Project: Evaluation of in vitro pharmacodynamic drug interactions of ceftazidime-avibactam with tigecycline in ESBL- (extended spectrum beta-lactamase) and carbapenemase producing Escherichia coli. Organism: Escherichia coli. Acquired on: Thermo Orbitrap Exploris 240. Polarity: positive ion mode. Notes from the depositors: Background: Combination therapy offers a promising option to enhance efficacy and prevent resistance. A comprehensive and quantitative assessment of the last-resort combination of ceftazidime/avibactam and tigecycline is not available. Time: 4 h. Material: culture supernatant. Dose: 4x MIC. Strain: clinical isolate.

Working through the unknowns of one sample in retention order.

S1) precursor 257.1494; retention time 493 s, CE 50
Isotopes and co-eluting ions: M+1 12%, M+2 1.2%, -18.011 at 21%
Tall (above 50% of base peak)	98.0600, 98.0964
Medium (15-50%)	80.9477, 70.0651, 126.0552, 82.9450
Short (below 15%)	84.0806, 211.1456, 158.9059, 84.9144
Likely formula C12H20N2O4 ([M+H]+, ion C12H21N2O4+). Class: Carboxylic acids and derivatives. This scan alone may not settle the call. Estimated probability 0.71.
Possible structures for C12H20N2O4 [M+H]+ (probability): CCC(C)C(NC(=O)CN1CCCC1=O)C(=O)O (9%) | CC(C)CC(NC(=O)C1CCCN1C=O)C(=O)O (in silico) (5%) | CCC(C)C(NC(=O)C1CCCN1C=O)C(=O)O (in silico) (5%) | CC(C)CC(NC(=O)CN1CCCC1=O)C(=O)O (3%) | something else (78%)
Peak formulas, by exact mass: 70.0651 C4H8N+ (C8H13NO4 lost) | 84.0806 C5H10N+ (C7H11NO4 lost) | 98.0600 C5H8NO+ (C7H13NO3 lost) | 98.0964 C6H12N+ (C6H9NO4 lost) | 126.0552 C6H8NO2+ (C6H13NO2 lost)

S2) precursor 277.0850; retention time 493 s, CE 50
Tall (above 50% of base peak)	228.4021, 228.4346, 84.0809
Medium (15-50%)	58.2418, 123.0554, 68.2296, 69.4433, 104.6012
Best ion formula, uncertain: C10H17N2O5S+. This scan alone may not settle the call. Much of the strong signal is not assigned to this ion. The spectrum may be mixed.

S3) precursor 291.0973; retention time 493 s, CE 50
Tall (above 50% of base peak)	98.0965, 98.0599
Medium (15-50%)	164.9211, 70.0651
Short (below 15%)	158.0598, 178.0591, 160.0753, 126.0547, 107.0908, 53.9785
Composition C14H15N2O5+; not identified further. This scan alone may not settle the call. The spectrum may be mixed.

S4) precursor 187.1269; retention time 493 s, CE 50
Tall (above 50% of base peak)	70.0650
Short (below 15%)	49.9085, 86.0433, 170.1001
Likely formula C8H15N3O2 ([M+H]+, ion C8H16N3O2+). The selected precursor is its M+1 isotope peak. Estimated probability 0.79. The spectrum may be mixed.

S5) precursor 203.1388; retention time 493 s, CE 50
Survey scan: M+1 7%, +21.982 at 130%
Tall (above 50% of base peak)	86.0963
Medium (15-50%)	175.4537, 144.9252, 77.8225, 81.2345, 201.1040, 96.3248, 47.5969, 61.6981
Composition C9H19N2O3+; not identified further. Much of the strong signal is not assigned to this ion.

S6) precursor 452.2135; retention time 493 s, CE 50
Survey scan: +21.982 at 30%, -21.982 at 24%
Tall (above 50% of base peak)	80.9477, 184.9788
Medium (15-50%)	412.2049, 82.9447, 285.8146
Composition C20H30N5O7+; not identified further. This scan alone may not settle the call. Much of the strong signal is not assigned to this ion.

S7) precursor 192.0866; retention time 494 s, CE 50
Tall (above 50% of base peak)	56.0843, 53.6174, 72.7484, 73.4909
Composition C7H14NO5+; not identified further. This scan alone may not settle the call. Much of the strong signal is not assigned to this ion. The spectrum may be mixed.

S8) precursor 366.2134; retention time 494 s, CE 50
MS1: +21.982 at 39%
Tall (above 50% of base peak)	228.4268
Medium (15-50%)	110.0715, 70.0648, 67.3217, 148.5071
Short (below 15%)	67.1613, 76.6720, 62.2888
Best ion formula, uncertain: C17H28N5O4+. Much of the strong signal is not assigned to this ion.

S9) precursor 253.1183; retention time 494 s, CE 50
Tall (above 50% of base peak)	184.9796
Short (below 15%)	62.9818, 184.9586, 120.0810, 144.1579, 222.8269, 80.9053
Composition C12H17N2O4+; not identified further. This scan alone may not settle the call. Much of the strong signal is not assigned to this ion. The spectrum may be mixed.

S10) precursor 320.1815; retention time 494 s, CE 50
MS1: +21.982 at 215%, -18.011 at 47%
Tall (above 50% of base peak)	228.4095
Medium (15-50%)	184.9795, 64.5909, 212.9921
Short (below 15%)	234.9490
Best ion formula, uncertain: C13H26N3O6+. This scan alone may not settle the call. Much of the strong signal is not assigned to this ion.

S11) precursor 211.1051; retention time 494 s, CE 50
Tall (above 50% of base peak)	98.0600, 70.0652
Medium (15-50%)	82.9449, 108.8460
Likely formula C10H14N2O3 ([M+H]+, ion C10H15N2O3+). Estimated probability 0.81. The spectrum may be mixed.
Peak formulas, by exact mass: 70.0652 C4H8N+ (C6H7NO3 lost) | 98.0600 C5H8NO+ (C5H7NO2 lost)

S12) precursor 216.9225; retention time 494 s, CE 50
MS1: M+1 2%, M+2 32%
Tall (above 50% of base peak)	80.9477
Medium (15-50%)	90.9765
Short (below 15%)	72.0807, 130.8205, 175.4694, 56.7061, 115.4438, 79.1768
Likely salt cluster ion: C2O2ClF3Na3+. Estimated probability 0.97.

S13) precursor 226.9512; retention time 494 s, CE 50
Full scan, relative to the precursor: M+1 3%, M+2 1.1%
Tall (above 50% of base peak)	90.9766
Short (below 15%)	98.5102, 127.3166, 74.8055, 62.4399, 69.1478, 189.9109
Likely salt cluster ion: C3HO4F3Na3+. This scan alone may not settle the call. Estimated probability 0.95.

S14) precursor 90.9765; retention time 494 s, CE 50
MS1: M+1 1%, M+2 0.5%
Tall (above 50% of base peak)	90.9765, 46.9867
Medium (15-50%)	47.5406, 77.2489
Likely inorganic or metal-containing ion. This scan alone may not settle the call. Estimated probability 0.78.

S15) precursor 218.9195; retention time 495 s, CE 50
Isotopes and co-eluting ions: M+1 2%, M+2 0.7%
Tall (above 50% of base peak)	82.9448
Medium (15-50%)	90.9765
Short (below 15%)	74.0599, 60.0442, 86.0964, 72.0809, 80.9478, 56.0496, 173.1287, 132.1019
No annotation.
